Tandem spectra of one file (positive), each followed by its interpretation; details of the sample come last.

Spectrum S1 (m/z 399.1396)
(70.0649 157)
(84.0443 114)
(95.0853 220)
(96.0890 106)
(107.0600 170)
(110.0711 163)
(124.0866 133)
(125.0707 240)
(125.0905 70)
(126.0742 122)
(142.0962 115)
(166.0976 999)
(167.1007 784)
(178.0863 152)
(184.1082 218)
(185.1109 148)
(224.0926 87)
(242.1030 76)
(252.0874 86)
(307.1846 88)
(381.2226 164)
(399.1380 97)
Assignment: Fragments with one fitting formula: 166.0976 C8H12N3O+, 125.0707 C6H9N2O+, 124.0866 C6H10N3+, 110.0711 C5H8N3+, 107.0600 C6H7N2+, 95.0853 C7H11+, 84.0443 C4H6NO+, 70.0649 C4H8N+. It comes off at 2.1 min.

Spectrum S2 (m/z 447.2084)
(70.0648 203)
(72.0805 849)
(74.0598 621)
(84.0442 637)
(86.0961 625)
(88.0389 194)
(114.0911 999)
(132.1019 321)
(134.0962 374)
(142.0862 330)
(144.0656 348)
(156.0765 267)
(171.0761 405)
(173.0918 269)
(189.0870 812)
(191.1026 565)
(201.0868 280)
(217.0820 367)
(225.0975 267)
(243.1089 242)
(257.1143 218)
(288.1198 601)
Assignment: Likely formula C18H30N4O9 ([M+H]+, ion C18H31N4O9+). A better scan would help confirm this. It comes off at 2.6 min.
Annotated peaks: 288.1198 C13H20O7+•; 243.1089 C9H15N4O4+; 217.0820 C8H13N2O5+; 201.0868 C8H13N2O4+; 191.1026 C7H15N2O4+; 189.0870 C7H13N2O4+; 173.0918 C7H13N2O3+; 171.0761 C7H11N2O3+; 156.0765 C6H10N3O2+; 144.0656 C6H10NO3+; 142.0862 C7H12NO2+; 134.0962 C9H12N+; 132.1019 C6H14NO2+; 114.0911 C6H12NO+; 88.0389 C3H6NO2+; 86.0961 C5H12N+; 84.0442 C4H6NO+; 74.0598 C3H8NO+; 72.0805 C4H10N+; 70.0648 C4H8N+

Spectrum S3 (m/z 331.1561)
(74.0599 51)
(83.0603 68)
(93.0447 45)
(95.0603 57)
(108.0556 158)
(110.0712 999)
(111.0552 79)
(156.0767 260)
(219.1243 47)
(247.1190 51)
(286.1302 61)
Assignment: Fragments with one fitting formula: 156.0767 C6H10N3O2+, 111.0552 C5H7N2O+, 110.0712 C5H8N3+, 108.0556 C5H6N3+, 95.0603 C5H7N2+, 83.0603 C4H7N2+, 74.0599 C3H8NO+. It comes off at 2.4 min.

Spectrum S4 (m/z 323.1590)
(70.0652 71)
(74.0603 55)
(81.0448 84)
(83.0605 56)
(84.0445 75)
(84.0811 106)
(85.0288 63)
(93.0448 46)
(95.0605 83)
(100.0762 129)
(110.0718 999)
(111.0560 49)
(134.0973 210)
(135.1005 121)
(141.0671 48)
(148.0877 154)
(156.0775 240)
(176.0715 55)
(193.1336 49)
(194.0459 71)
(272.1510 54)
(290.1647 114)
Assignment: Fragments with one fitting formula: 95.0605 C5H7N2+, 85.0288 C4H5O2+, 84.0811 C5H10N+, 84.0445 C4H6NO+, 83.0605 C4H7N2+, 81.0448 C4H5N2+, 74.0603 C3H8NO+, 70.0652 C4H8N+. It comes off at 1.9 min.

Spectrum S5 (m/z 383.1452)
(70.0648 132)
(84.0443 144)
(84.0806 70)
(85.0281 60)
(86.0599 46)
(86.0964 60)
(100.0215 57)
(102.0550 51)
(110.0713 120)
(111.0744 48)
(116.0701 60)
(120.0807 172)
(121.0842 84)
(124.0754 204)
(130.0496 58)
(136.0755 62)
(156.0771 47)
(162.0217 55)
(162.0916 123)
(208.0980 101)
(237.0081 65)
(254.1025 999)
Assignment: Precursor loses C5H7NO3 to 254.1025. Fragments with one fitting formula: 136.0755 C8H10NO+, 130.0496 C5H8NO3+, 124.0754 C7H10NO+, 120.0807 C8H10N+, 116.0701 C5H10NO2+, 110.0713 C5H8N3+, 102.0550 C4H8NO2+, 86.0964 C5H12N+, 85.0281 C4H5O2+, 84.0806 C5H10N+, 84.0443 C4H6NO+, 70.0648 C4H8N+. It comes off at 2.5 min.

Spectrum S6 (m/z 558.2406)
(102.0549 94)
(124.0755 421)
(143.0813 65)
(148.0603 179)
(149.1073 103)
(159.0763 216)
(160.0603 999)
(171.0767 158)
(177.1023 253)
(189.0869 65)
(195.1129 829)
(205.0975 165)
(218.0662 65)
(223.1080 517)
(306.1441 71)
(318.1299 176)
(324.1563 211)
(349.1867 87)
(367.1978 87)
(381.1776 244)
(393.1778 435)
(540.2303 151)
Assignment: Best ion formula, uncertain: C23H36N5O11+. It comes off at 1.8 min.
Annotated peaks: 540.2303 C23H34N5O10+ loss of H2O; 367.1978 C17H27N4O5+ loss of C6H9NO6; 349.1867 C17H25N4O4+; 324.1563 C17H24O6+•; 318.1299 C12H20N3O7+; 306.1441 C15H20N3O4+; 223.1080 C11H15N2O3+; 205.0975 C11H13N2O2+; 195.1129 C10H15N2O2+; 189.0869 C7H13N2O4+; 177.1023 C10H13N2O+; 171.0767 C7H11N2O3+; 160.0603 C6H10NO4+; 159.0763 C6H11N2O3+; 149.1073 C9H13N2+; 148.0603 C5H10NO4+; 143.0813 C6H11N2O2+; 124.0755 C7H10NO+; 102.0549 C4H8NO2+
Possible structures for C23H35N5O11 [M+H]+ (probability): 7% O=C(O)CN(CCN(CC(=O)O)CC(=O)O)CCN(CC(=O)O)CC(=O)NCCCCCN1C(=O)C=CC1=O; 6% O=C(O)CN(CCN(CCN(CC(=O)O)CC(=O)O)CC(=O)NCCCCCN1C(=O)C=CC1=O)CC(=O)O; 87% something else

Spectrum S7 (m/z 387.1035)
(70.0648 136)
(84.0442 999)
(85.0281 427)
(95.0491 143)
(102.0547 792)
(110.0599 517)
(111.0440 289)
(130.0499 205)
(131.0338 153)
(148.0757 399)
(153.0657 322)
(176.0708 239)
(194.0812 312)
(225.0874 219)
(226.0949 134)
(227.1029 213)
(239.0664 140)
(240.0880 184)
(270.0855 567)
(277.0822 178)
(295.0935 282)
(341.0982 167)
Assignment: Best ion formula, uncertain: C15H19N2O10+. It comes off at 1.5 min.
Annotated peaks: 341.0982 C14H17N2O8+ loss of CH2O2; 277.0822 C13H13N2O5+ loss of C2H6O5; 240.0880 C14H12N2O2+•; 239.0664 C10H11N2O5+ loss of C5H8O5; 227.1029 C10H15N2O4+ loss of C5H4O6; 226.0949 C10H14N2O4+•; 225.0874 C10H13N2O4+ loss of C5H6O6; 194.0812 C10H12NO3+ loss of C5H7NO7; 176.0708 C10H10NO2+; 153.0657 C7H9N2O2+; 148.0757 C9H10NO+; 131.0338 C5H7O4+; 130.0499 C5H8NO3+; 111.0440 C6H7O2+; 110.0599 C6H8NO+; 102.0547 C4H8NO2+; 95.0491 C6H7O+; 85.0281 C4H5O2+; 84.0442 C4H6NO+; 70.0648 C4H8N+
Possible structures for C15H18N2O10 [M+H]+ (probability): 16% COc1cc(C(OC(=O)CCC(N)C(=O)O)C(=O)O)c([N+](=O)[O-])cc1OC; 84% something else

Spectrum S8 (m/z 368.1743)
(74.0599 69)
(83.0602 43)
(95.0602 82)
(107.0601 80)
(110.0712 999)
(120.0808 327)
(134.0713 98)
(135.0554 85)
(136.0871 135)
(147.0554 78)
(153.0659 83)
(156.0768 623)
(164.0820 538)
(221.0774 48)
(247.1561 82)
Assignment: Fragments with one fitting formula: 156.0768 C6H10N3O2+, 153.0659 C7H9N2O2+, 136.0871 C7H10N3+, 134.0713 C7H8N3+, 120.0808 C8H10N+, 110.0712 C5H8N3+, 107.0601 C6H7N2+, 95.0602 C5H7N2+, 74.0599 C3H8NO+. It comes off at 1.6 min.

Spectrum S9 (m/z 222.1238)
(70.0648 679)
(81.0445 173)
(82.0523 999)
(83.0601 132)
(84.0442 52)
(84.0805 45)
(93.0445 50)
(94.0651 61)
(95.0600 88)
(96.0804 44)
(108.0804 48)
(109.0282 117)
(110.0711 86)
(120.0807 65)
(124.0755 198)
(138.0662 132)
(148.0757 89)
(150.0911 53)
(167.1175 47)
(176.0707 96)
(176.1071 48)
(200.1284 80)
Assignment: Best ion formula, uncertain: C11H16N3O2+. It comes off at 2.2 min.
Annotated peaks: 176.0707 C10H10NO2+ loss of CH6N2; 167.1175 C9H15N2O+ loss of C2HNO; 150.0911 C9H12NO+ loss of C2H4N2O; 148.0757 C9H10NO+ loss of C2H6N2O; 138.0662 C6H8N3O+ loss of C5H8O; 124.0755 C7H10NO+ loss of C4H6N2O; 120.0807 C8H10N+ loss of C3H6N2O2; 110.0711 C5H8N3+ loss of C6H8O2; 109.0282 C6H5O2+ loss of C5H11N3; 108.0804 C7H10N+ loss of C4H6N2O2; 96.0804 C6H10N+ loss of C5H6N2O2; 95.0600 C5H7N2+ loss of C6H9NO2; 94.0651 C6H8N+ loss of C5H8N2O2; 93.0445 C5H5N2+ loss of C6H11NO2; 84.0805 C5H10N+ loss of C6H6N2O2; 84.0442 C4H6NO+ loss of C7H10N2O; 83.0601 C4H7N2+ loss of C7H9NO2; 81.0445 C4H5N2+ loss of C7H11NO2; 70.0648 C4H8N+ loss of C7H8N2O2

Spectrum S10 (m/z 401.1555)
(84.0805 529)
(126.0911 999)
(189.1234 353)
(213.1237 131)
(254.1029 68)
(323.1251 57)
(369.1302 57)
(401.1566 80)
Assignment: Fragments with one fitting formula: 126.0911 C7H12NO+, 84.0805 C5H10N+. It comes off at 2.2 min.

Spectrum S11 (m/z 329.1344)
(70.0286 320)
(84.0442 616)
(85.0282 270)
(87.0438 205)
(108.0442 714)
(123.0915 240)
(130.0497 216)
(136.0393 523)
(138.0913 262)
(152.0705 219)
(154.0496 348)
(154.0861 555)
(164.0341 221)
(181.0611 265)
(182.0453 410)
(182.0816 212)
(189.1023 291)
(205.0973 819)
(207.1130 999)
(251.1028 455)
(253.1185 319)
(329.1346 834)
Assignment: Likely formula C14H20N2O7 ([M+H]+, ion C14H21N2O7+). It comes off at 1.9 min.
Annotated peaks: 329.1346 C14H21N2O7+ (precursor); 253.1185 C12H17N2O4+ loss of C2H4O3; 251.1028 C12H15N2O4+ loss of C2H6O3; 207.1130 C11H15N2O2+ loss of C3H6O5; 205.0973 C11H13N2O2+ loss of C3H8O5; 189.1023 C11H13N2O+ loss of C3H8O6; 182.0816 C9H12NO3+ loss of C5H9NO4; 182.0453 C8H8NO4+ loss of C6H13NO3; 181.0611 C8H9N2O3+ loss of C6H12O4; 164.0341 C8H6NO3+ loss of C6H15NO4; 154.0861 C8H12NO2+ loss of C6H9NO5; 154.0496 C7H8NO3+ loss of C7H13NO4; 152.0705 C8H10NO2+ loss of C6H11NO5; 138.0913 C8H12NO+ loss of C6H9NO6; 136.0393 C7H6NO2+ loss of C7H15NO5; 130.0497 C5H8NO3+ loss of C9H13NO4; 123.0915 C7H11N2+; 108.0442 C6H6NO+; 87.0438 C4H7O2+; 85.0282 C4H5O2+; 84.0442 C4H6NO+; 70.0286 C3H4NO+

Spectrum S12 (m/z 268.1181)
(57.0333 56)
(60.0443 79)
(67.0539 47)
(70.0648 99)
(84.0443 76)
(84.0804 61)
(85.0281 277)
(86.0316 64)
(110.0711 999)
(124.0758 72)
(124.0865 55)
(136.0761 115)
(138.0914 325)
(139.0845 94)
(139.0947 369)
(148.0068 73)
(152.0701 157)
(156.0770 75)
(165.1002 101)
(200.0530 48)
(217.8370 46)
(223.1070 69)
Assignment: Precursor loses C5H8O4 to 136.0761. Fragments with one fitting formula: 152.0701 C8H10NO2+, 138.0914 C8H12NO+, 136.0761 C8H10NO+, 124.0865 C6H10N3+, 124.0758 C7H10NO+, 110.0711 C5H8N3+, 85.0281 C4H5O2+, 84.0804 C5H10N+, 84.0443 C4H6NO+, 70.0648 C4H8N+, 60.0443 C2H6NO+, 57.0333 C3H5O+. It comes off at 1.5 min.

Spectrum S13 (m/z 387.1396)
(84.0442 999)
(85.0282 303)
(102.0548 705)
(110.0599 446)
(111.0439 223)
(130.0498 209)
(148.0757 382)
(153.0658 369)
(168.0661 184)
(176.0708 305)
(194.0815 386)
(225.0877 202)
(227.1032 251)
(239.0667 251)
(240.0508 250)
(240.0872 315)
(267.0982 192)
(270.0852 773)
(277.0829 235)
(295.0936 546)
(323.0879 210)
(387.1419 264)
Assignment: Fragments with one fitting formula: 153.0658 C7H9N2O2+, 130.0498 C5H8NO3+, 111.0439 C6H7O2+, 110.0599 C6H8NO+, 102.0548 C4H8NO2+, 85.0282 C4H5O2+, 84.0442 C4H6NO+. It comes off at 1.5 min.

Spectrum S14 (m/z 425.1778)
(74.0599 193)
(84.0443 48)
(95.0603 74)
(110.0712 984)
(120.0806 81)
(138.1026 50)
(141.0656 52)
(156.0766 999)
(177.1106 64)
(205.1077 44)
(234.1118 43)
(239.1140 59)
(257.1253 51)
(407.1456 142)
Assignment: Best ion formula, uncertain: C17H25N6O7+. It comes off at 2.2 min.
Annotated peaks: 239.1140 C10H15N4O3+ loss of C7H10N2O4; 234.1118 C13H16NO3+ loss of C4H9N5O4; 156.0766 C6H10N3O2+; 141.0656 C6H9N2O2+; 138.1026 C7H12N3+; 120.0806 C8H10N+; 110.0712 C5H8N3+; 95.0603 C5H7N2+; 84.0443 C4H6NO+; 74.0599 C3H8NO+

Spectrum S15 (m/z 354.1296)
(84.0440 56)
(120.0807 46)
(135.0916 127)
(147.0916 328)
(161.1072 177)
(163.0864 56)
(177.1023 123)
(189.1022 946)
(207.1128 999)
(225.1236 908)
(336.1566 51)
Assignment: Best ion formula, uncertain: C15H20N3O7+. It comes off at 2.1 min.
Annotated peaks: 225.1236 C11H17N2O3+ loss of C4H3NO4; 207.1128 C11H15N2O2+ loss of C4H5NO5; 189.1022 C11H13N2O+ loss of C4H7NO6; 177.1023 C10H13N2O+ loss of C5H7NO6; 163.0864 C9H11N2O+ loss of C6H9NO6; 161.1072 C10H13N2+ loss of C5H7NO7; 147.0916 C9H11N2+; 135.0916 C8H11N2+; 120.0807 C8H10N+; 84.0440 C4H6NO+

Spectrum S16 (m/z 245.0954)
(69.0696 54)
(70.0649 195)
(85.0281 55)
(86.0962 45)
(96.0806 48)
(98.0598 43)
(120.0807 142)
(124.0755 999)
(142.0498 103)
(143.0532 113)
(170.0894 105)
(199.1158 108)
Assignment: Best ion formula, uncertain: C10H17N2O3S+. It comes off at 2.6 min.
Annotated peaks: 143.0532 C7H11OS+ loss of C3H6N2O2; 142.0498 C6H8NO3+ loss of C4H9NS; 124.0755 C7H10NO+ loss of C3H7NO2S; 120.0807 C8H10N+ loss of C2H7NO3S; 98.0598 C5H8NO+ loss of C5H9NO2S; 96.0806 C6H10N+ loss of C4H7NO3S; 86.0962 C5H12N+ loss of C5H5NO3S; 85.0281 C4H5O2+ loss of C6H12N2OS; 70.0649 C4H8N+ loss of C6H9NO3S; 69.0696 C5H9+ loss of C5H8N2O3S

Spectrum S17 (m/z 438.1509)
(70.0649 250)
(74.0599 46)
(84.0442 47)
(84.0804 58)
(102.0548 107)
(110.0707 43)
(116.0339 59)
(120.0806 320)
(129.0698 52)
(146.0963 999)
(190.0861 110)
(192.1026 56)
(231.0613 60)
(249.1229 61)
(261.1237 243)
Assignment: Ranked ion formulas (unconfirmed): C19H24N3O9+, score 0.78. Top candidate: [M+H]+ of C19H23N3O9. If C19H24N3O9+: fragment formulas: 261.1237 C14H17N2O3+, 249.1229 C13H17N2O3+, 231.0613 C8H11N2O6+, 192.1026 C11H14NO2+, 190.0861 C11H12NO2+, 146.0963 C10H12N+, 129.0698 C10H9+, 120.0806 C8H10N+, 116.0339 C4H6NO3+, 110.0707 C5H8N3+, 102.0548 C4H8NO2+, 84.0804 C5H10N+, 84.0442 C4H6NO+, 74.0599 C3H8NO+, 70.0649 C4H8N+. It comes off at 2.2 min.

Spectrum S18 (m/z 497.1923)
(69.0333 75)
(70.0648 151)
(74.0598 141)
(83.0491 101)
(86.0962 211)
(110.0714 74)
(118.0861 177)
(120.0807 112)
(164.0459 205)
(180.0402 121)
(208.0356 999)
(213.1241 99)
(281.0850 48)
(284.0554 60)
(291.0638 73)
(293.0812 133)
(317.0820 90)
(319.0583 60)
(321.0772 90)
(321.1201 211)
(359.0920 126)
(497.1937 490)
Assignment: Best ion formula, uncertain: C18H33N4O10S+. Another ion of the same compound would help confirm this. It comes off at 2.3 min.
Annotated peaks: 497.1937 C18H33N4O10S+ (precursor); 321.1201 C16H19NO6+•; 319.0583 C11H15N2O7S+ loss of C7H18N2O3; 291.0638 C10H15N2O6S+; 208.0356 C8H6N3O4+; 180.0402 C7H6N3O3+; 164.0459 C7H6N3O2+; 120.0807 C8H10N+; 118.0861 C5H12NO2+; 110.0714 C5H8N3+; 86.0962 C5H12N+; 83.0491 C5H7O+; 74.0598 C3H8NO+; 70.0648 C4H8N+; 69.0333 C4H5O+

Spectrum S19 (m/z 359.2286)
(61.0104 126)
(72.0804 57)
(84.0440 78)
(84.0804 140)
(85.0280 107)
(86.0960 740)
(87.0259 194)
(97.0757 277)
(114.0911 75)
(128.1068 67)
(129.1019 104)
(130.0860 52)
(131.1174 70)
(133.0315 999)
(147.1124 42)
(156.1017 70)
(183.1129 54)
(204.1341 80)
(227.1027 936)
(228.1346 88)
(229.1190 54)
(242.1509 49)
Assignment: Likely formula C16H30N4O5 ([M+H]+, ion C16H31N4O5+). A better scan would help confirm this. It comes off at 2.4 min.
Annotated peaks: 228.1346 C10H18N3O3+ loss of C6H13NO2; 227.1027 C10H15N2O4+ loss of C6H16N2O; 204.1341 C8H18N3O3+ loss of C8H13NO2; 183.1129 C9H15N2O2+ loss of C7H16N2O3; 156.1017 C8H14NO2+; 147.1124 C6H15N2O2+; 131.1174 C6H15N2O+; 130.0860 C6H12NO2+; 129.1019 C6H13N2O+; 128.1068 C7H14NO+; 114.0911 C6H12NO+; 97.0757 C5H9N2+; 86.0960 C5H12N+; 85.0280 C4H5O2+; 84.0804 C5H10N+; 84.0440 C4H6NO+; 72.0804 C4H10N+
Possible structures for C16H30N4O5 [M+H]+ (probability): 14% Ile-Gln-Val, CCC(C)C(N)C(=O)NC(CCC(N)=O)C(=O)NC(C(=O)O)C(C)C; 8% Leu-Gln-Val, CC(C)CC(N)C(=O)NC(CCC(N)=O)C(=O)NC(C(=O)O)C(C)C; 78% something else

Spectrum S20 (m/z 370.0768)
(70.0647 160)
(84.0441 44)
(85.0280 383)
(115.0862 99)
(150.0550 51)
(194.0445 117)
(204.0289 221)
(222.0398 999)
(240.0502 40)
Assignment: Precursor loses C6H8O6 to 194.0445. Fragments with one fitting formula: 115.0862 C5H11N2O+, 85.0280 C4H5O2+, 70.0647 C4H8N+. It comes off at 2.1 min.

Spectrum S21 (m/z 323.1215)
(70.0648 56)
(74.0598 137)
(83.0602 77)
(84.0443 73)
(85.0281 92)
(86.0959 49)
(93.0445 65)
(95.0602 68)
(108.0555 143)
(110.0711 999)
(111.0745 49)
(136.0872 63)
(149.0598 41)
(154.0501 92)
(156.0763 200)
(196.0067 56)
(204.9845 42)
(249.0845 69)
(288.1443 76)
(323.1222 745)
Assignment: Ion formula C13H20N2NaO6+; adduct and structure open. Another ion of the same compound would help confirm this. It comes off at 2.4 min.

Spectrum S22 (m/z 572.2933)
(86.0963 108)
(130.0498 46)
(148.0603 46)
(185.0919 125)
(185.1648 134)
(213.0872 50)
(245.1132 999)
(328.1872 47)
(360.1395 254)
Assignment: Best ion formula, uncertain: C25H42N5O10+. It comes off at 2.6 min.
Annotated peaks: 360.1395 C14H22N3O8+; 328.1872 C15H26N3O5+; 245.1132 C10H17N2O5+; 213.0872 C9H13N2O4+; 185.1648 C10H21N2O+; 185.0919 C8H13N2O3+; 148.0603 C5H10NO4+; 130.0498 C5H8NO3+; 86.0963 C5H12N+

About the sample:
Organism: Amycolatopsis japonicum
Mass spectrometer: Orbitrap ID-X
Preparation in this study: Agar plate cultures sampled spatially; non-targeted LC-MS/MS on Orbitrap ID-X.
Setting: agar plate
Dataset: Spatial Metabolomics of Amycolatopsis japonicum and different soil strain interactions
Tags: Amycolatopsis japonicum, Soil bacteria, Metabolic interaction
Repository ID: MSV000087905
